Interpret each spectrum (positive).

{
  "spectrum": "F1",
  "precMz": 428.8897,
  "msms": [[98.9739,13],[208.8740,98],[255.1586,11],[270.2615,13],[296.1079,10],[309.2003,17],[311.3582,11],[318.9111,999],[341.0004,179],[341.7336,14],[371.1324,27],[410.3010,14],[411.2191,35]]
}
The ion is C9H16Cl6O4P+. This scan alone may not settle the call. Retention time: 5214 s.

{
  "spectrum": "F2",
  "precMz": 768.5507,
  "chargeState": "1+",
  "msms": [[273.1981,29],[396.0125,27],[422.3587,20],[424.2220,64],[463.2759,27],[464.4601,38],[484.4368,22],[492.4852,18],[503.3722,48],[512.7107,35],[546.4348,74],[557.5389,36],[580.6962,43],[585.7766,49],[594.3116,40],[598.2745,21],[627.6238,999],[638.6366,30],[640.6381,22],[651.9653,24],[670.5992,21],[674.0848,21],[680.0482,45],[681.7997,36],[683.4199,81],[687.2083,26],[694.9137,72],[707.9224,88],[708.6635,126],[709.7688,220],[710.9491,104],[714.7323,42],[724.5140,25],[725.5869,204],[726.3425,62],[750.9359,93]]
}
Best ion formula, uncertain: C43H79NO8P+. Retention time: 5215 s.

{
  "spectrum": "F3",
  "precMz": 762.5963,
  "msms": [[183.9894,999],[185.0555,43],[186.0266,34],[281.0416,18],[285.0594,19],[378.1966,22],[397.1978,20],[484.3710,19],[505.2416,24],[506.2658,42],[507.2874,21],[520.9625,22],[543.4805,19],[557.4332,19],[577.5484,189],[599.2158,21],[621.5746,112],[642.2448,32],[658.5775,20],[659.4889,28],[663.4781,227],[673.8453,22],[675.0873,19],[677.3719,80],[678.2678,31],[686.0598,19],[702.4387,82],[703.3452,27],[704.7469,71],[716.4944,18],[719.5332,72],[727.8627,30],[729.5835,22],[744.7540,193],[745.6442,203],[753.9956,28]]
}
Best ion formula, uncertain: C42H85NO8P+. Retention time: 5206 s.

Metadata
Organism: Mus musculus
Acquired on: LTQ Orbitrap Velos
Study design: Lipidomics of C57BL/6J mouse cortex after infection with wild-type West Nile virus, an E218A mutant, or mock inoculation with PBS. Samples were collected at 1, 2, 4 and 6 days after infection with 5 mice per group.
Sample: strain: C57BL/6J; method: LC-MS/MS lipidomics, positive mode, C18 150 mm; extract: MPLEx chloroform/methanol, lipid phase; treatment: West Nile virus E218A mutant; material: brain cortex; time: 1 days
Study: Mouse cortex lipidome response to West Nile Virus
